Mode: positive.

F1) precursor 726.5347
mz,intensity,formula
89.060,3,
157.122,3,
185.153,100,C11H21O2+
186.157,13,
199.169,97,C12H23O2+
200.172,13,
227.200,3,
297.278,4,C19H37O2+
726.535,4,precursor
Tentatively CCCCCCCCCC(=O)OCCOCCOCCOCCOCCOCCOCCOCCOCCOC(=O)CCCCCCCC or a related isomer (C37H72O12, [M+NH4]+). Estimated probability 0.50. Retention time: 5.9 min.

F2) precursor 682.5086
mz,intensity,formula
89.060,3,
157.122,3,
185.153,100,C11H21O2+
186.157,13,
199.169,99,C12H23O2+
200.172,14,
227.200,3,
297.278,5,C19H37O2+
682.508,3,precursor
Best ion formula, uncertain: C35H72NO11+. Estimated probability 0.61. Retention time: 5.9 min.

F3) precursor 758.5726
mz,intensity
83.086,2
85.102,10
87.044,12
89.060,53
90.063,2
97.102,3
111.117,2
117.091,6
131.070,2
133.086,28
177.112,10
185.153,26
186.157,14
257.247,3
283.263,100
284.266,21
Small ions: 117.091 C6H13O2+, 89.060 C4H9O2+, 87.044 C4H7O2+, 85.102 C6H13+. No confident formula. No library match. Retention time: 5.9 min.

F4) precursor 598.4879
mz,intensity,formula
83.086,4,C6H11+
85.102,17,C6H13+
87.045,5,C4H7O2+
89.060,100,
90.063,5,
97.102,6,C7H13+
111.117,3,
117.091,6,C6H13O2+
133.086,60,
134.089,4,
177.112,20,
221.138,4,
283.175,2,
299.294,6,C19H39O2+
343.320,4,
371.227,8,C16H35O9+
581.462,9,C31H65O9+ (loss of NH3)
582.464,4,
Tentatively CCCCCCCCCCCCCCCOCCOCCOCCOCCOCCOCCOCCOCCO or a related isomer (C31H64O9, [M+NH4]+). Likely class: Organooxygen compounds. Estimated probability 0.68. Retention time: 5.9 min.
Structure candidates for C31H64O9 [M+NH4]+, most likely first: CCCCCCCCCCCCCCCOCCOCCOCCOCCOCCOCCOCCOCCO: 0.68; not listed: 0.32

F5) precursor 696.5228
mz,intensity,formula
89.060,17,C4H9O2+
133.086,12,
171.138,4,
177.112,3,
185.153,38,C11H21O2+
186.157,8,
283.263,100,C18H35O2+
284.266,10,
309.278,30,C20H37O2+
310.282,8,
696.525,5,precursor
Best ion formula, uncertain: C36H74NO11+. Estimated probability 0.66. Retention time: 5.8 min.
Structure candidates for C36H70O11 [M+NH4]+, most likely first: CCCCCCCCC=CCCCCCCCC(=O)OCCOCCOCCOCCOCCOCCOCCOCCOCCO: 0.51; not listed: 0.49

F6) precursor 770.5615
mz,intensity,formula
81.070,2,
89.060,4,
133.086,2,
157.122,4,
185.153,100,C11H21O2+
186.157,12,
199.169,98,C12H23O2+
200.172,14,
227.200,4,
297.278,3,
770.562,4,precursor
Tentatively CCCCCCCCCC(=O)OCCOCCOCCOCCOCCOCCOCCOCCOCCOCCOC(=O)CCCCCCCC or a related isomer (C39H76O13, [M+NH4]+). Estimated probability 0.50. Retention time: 5.9 min.
Structure candidates for C39H76O13 [M+NH4]+, most likely first: CCCCCCCCCC(=O)OCCOCCOCCOCCOCCOCCOCCOCCOCCOCCOC(=O)CCCCCCCC: 0.13; not listed: 0.87

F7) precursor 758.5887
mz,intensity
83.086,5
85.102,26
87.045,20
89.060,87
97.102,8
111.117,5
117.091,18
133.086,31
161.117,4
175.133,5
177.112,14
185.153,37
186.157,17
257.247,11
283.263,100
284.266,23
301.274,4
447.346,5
Small ions: 117.091 C6H13O2+, 97.102 C7H13+, 89.060 C4H9O2+, 87.045 C4H7O2+, 85.102 C6H13+. No confident formula. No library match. Retention time: 5.9 min.

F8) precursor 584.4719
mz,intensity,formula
83.086,4,
85.102,13,C6H13+
87.045,5,C4H7O2+
89.060,100,C4H9O2+
90.063,6,
97.101,3,
117.091,5,C6H13O2+
133.086,64,
134.089,4,
177.112,22,
221.138,3,
283.263,66,C18H35O2+
284.266,88,
285.269,24,
329.305,3,
371.227,10,C16H35O9+
567.445,8,C30H63O9+ (loss of NH3)
568.448,3,
Tentatively CCCCCCCCOCCOCCOCCOCCOCCOCCOCCOCCOCCCCCC or a related isomer (C30H62O9, [M+NH4]+). A better scan would help confirm this. Estimated probability 0.51. Retention time: 5.8 min.

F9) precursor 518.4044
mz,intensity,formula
81.070,9,C6H9+
83.086,15,C6H11+
95.086,13,C7H11+
97.101,34,C7H13+
125.096,47,C8H13O+
171.101,13,C9H15O3+
185.153,48,C11H21O2+
189.112,50,C9H17O4+
227.127,100,C12H19O4+
228.131,14,
245.138,65,C12H21O5+
246.141,10,
283.263,12,C18H35O2+
309.278,14,C20H37O2+
313.273,69,C19H37O3+
314.276,17,
483.367,62,C28H51O6+ (loss of H2O + NH3)
484.371,25,
Best ion formula, uncertain: C28H56NO7+. Retention time: 5.9 min.

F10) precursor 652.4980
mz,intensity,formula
81.070,3,
83.086,3,
87.044,2,
89.060,19,
95.086,3,
97.101,3,
109.101,2,
133.086,12,
171.138,8,C10H19O2+
177.112,4,
185.153,15,C11H21O2+
186.157,3,
283.263,45,C18H35O2+
284.266,4,
309.278,100,C20H37O2+
310.281,25,
311.285,2,
652.500,2,precursor
Tentatively CCCCCCCCC=CCCCCCCCC(=O)OCCOCCOCCOCCOCCOCCOCCOCCO or a related isomer (C34H66O10, [M+NH4]+). Estimated probability 0.56. Retention time: 5.9 min.
Structure candidates for C34H66O10 [M+NH4]+, most likely first: CCCCCCCCC=CCCCCCCCC(=O)OCCOCCOCCOCCOCCOCCOCCOCCO: 0.56; not listed: 0.44

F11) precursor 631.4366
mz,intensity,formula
83.086,1,C6H11+
89.060,2,C4H9O2+
97.101,1,C7H13+
125.096,1,C8H13O+
133.086,1,
189.112,1,C9H17O4+
213.115,1,
227.128,1,C12H19O4+
375.198,1,C16H32NaO8+
469.352,1,C25H50NaO6+
483.367,1,C26H52NaO6+
631.438,100,precursor
Likely formula C32H64O10 ([M+Na]+, ion C32H64NaO10+). Another ion of the same compound would help confirm this. Estimated probability 0.70. Retention time: 5.8 min.

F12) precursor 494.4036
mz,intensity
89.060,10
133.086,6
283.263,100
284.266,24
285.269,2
The ion is C26H56NO7+. Much of the strong signal is not assigned to this ion. Retention time: 5.9 min.

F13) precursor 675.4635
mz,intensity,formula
81.070,1,C6H9+
85.102,2,C6H13+
89.060,5,C4H9O2+
95.087,2,
97.102,1,C7H13+
110.072,2,
112.087,2,
125.096,2,C8H13O+
133.086,4,
139.075,1,C8H11O2+
185.153,1,C11H21O2+
199.172,1,
227.127,2,C12H19O4+
313.279,1,
419.233,1,
483.367,2,C26H52NaO6+
484.371,1,
675.464,100,precursor
Tentatively CCCCCCCCCCCCCCCC(=O)OCCOCCOCCOCCOCCOCCOCCOCCOCCO or a related isomer (C34H68O11, [M+Na]+). Another ion of the same compound would help confirm this. Estimated probability 0.51. Retention time: 5.8 min.

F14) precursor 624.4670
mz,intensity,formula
89.060,3,
171.138,2,
185.153,100,C11H21O2+
186.157,14,
199.169,2,
283.263,34,C18H35O2+
Tentatively CCCCCCCCC(=O)OCCOCCOCCOCCOCCOCCOCCOC(=O)CCCCCCCC or a related isomer (C32H62O10, [M+NH4]+). Estimated probability 0.52. Retention time: 5.8 min.
Structure candidates for C32H62O10 [M+NH4]+, most likely first: CCCCCCCCC(=O)OCCOCCOCCOCCOCCOCCOCCOC(=O)CCCCCCCC: 0.39; CCCCCCCCCC(=O)OCCOCCOCCOCCOCCOCCOCCOC(=O)CCCCCCC: 0.25; not listed: 0.36

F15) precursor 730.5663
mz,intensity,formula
83.086,4,
85.102,17,C6H13+
87.045,10,C4H7O2+
89.060,100,C4H9O2+
90.063,5,
97.102,6,C7H13+
99.117,2,
111.117,3,
117.091,9,C6H13O2+
131.070,3,
133.086,57,
134.089,4,
177.112,19,
221.138,4,C10H21O5+
299.294,5,C19H39O2+
343.320,3,
713.539,3,
730.568,3,precursor
Tentatively CCCCCCCCCCCCCCCOCCOCCOCCOCCOCCOCCOCCOCCOCCOCCOCCO or a related isomer (C37H76O12, [M+NH4]+). Estimated probability 0.52. Retention time: 5.8 min.
Structure candidates for C37H76O12 [M+NH4]+, most likely first: CCCCCCCCCCCCCCCOCCOCCOCCOCCOCCOCCOCCOCCOCCOCCOCCO: 0.41; not listed: 0.59

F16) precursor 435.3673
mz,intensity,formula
83.086,4,
85.102,16,C6H13+
87.044,6,C4H7O2+
89.060,100,
90.063,5,
95.086,3,
97.102,4,
107.071,3,
111.117,2,
133.086,47,
134.089,3,
151.096,4,C6H15O4+
177.112,8,
195.123,7,C8H19O5+
239.149,12,C10H23O6+
240.152,2,
391.341,6,C22H47O5+ (loss of C2H4O)
435.370,2,precursor
Tentatively CCCCCCCCCCCCCCOCCOCCOCCOCCOCCO or a related isomer (C24H50O6, [M+H]+). Estimated probability 0.56. Retention time: 5.8 min.
Structure candidates for C24H50O6 [M+H]+, most likely first: CCCCCCCCCCCCCCOCCOCCOCCOCCOCCO: 0.56; not listed: 0.44

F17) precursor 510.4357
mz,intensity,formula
83.086,3,
85.102,16,C6H13+
87.044,3,
89.060,100,
90.063,4,
97.101,5,C7H13+
111.117,3,
117.091,3,
133.086,56,
134.089,4,
177.112,18,
195.122,3,
239.148,3,
283.175,18,C12H27O7+
284.178,3,
299.294,5,
493.409,15,C27H57O7+ (loss of NH3)
494.412,6,
Tentatively CCCCCCCCCCCCCCCOCCOCCOCCOCCOCCOCCO or a related isomer (C27H56O7, [M+NH4]+). Likely class: Organooxygen compounds. Estimated probability 0.51. Retention time: 5.9 min.
Structure candidates for C27H56O7 [M+NH4]+, most likely first: CCCCCCCCCCCCCCCOCCOCCOCCOCCOCCOCCO: 0.51; not listed: 0.49

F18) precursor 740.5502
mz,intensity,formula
89.060,20,C4H9O2+
133.086,14,
171.138,5,C10H19O2+
177.112,4,
185.153,60,C11H21O2+
186.157,11,
283.263,100,C18H35O2+
284.266,9,
309.278,19,C20H37O2+
310.282,5,
740.551,8,precursor
Best ion formula, uncertain: C38H78NO12+. Another ion of the same compound would help confirm this. Estimated probability 0.68. Retention time: 5.8 min.

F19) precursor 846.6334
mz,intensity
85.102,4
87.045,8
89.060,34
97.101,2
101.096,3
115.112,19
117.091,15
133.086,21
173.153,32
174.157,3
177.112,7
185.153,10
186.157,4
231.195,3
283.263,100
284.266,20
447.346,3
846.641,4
Small ions: 117.091 C6H13O2+, 115.112 C7H15O+, 89.060 C4H9O2+, 87.045 C4H7O2+. No confident formula. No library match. Retention time: 5.8 min.

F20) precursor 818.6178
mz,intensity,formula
83.086,4,
85.102,16,C6H13+
87.044,12,C4H7O2+
89.060,100,C4H9O2+
90.063,4,
97.102,6,C7H13+
111.117,3,
117.091,10,C6H13O2+
131.070,3,
133.086,50,
134.089,4,
175.096,2,
177.112,16,
221.138,3,
299.294,4,C19H39O2+
343.320,2,
818.619,3,precursor
Tentatively CCCCCCCCCCCCCCCOCCOCCOCCOCCOCCOCCOCCOCCOCCOCCOCCOCCOCCO or a related isomer (C41H84O14, [M+NH4]+). Estimated probability 0.50. Retention time: 5.8 min.
Structure candidates for C41H84O14 [M+NH4]+, most likely first: CCCCCCCCCCCCCCCOCCOCCOCCOCCOCCOCCOCCOCCOCCOCCOCCOCCOCCO: 0.50; not listed: 0.50

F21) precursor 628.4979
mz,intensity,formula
85.102,5,C6H13+
87.045,3,
89.060,40,C4H9O2+
90.063,4,
133.086,25,
134.089,4,
177.112,7,
185.153,6,C11H21O2+
186.157,5,
187.159,3,
283.263,81,C18H35O2+
284.266,100,
285.269,25,
286.272,2,
415.253,2,
471.292,2,
611.471,2,
Best ion formula, uncertain: C32H70NO10+. Estimated probability 0.56. Retention time: 5.8 min.
Structure candidates for C32H66O10 [M+NH4]+, most likely first: CCCCCCCCCCCCCCOCCOCCOCCOCCOCCOCCOCCOCCOCCO: 0.38; not listed: 0.62

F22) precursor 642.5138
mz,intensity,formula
83.086,4,C6H11+
85.102,17,C6H13+
87.044,6,C4H7O2+
89.060,100,C4H9O2+
90.063,5,
97.102,6,C7H13+
111.117,3,
117.091,7,C6H13O2+
133.086,59,
134.089,4,
177.112,17,
221.138,4,
299.294,5,C19H39O2+
343.320,3,
415.253,4,
625.487,5,C33H69O10+ (loss of NH3)
626.492,3,
642.515,3,precursor
Tentatively CCCCCCCCCCCCCCCOCCOCCOCCOCCOCCOCCOCCOCCOCCO or a related isomer (C33H68O10, [M+NH4]+). Estimated probability 0.52. Retention time: 5.9 min.
Structure candidates for C33H68O10 [M+NH4]+, most likely first: CCCCCCCCCCCCCCCOCCOCCOCCOCCOCCOCCOCCOCCOCCO: 0.52; not listed: 0.48

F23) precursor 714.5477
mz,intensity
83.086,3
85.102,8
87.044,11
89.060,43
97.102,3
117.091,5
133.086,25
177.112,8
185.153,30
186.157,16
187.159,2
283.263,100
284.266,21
Small ions: 117.091 C6H13O2+, 89.060 C4H9O2+, 87.044 C4H7O2+, 85.102 C6H13+. Formula candidates: C40H76NO9+ (77% of fragment height). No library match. Retention time: 5.9 min.

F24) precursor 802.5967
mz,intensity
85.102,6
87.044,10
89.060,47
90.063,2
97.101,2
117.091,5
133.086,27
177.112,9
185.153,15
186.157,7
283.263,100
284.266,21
Small ions: 117.091 C6H13O2+, 89.060 C4H9O2+, 87.044 C4H7O2+, 85.102 C6H13+. No confident formula. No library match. Retention time: 5.8 min.

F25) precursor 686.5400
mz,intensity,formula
83.086,4,C6H11+
85.102,16,C6H13+
87.044,8,C4H7O2+
89.060,100,C4H9O2+
90.063,4,
97.102,5,C7H13+
111.117,3,
117.091,7,C6H13O2+
131.070,3,
133.086,54,
134.089,4,
177.112,19,
221.138,4,C10H21O5+
299.294,4,C19H39O2+
343.320,3,
459.280,2,
669.515,4,
686.541,3,precursor
Tentatively CCCCCCCCCCCCCCCOCCOCCOCCOCCOCCOCCOCCOCCOCCOCCO or a related isomer (C35H72O11, [M+NH4]+). Estimated probability 0.52. Retention time: 5.9 min.
Structure candidates for C35H72O11 [M+NH4]+, most likely first: CCCCCCCCCCCCCCCOCCOCCOCCOCCOCCOCCOCCOCCOCCOCCO: 0.40; not listed: 0.60

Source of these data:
Listed for the study as a whole: Homo sapiens, environmental samples
Acquired on: Orbitrap (Q-Exactive)
Study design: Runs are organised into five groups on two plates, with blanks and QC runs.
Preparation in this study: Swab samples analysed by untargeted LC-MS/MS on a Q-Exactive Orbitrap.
Material: swab
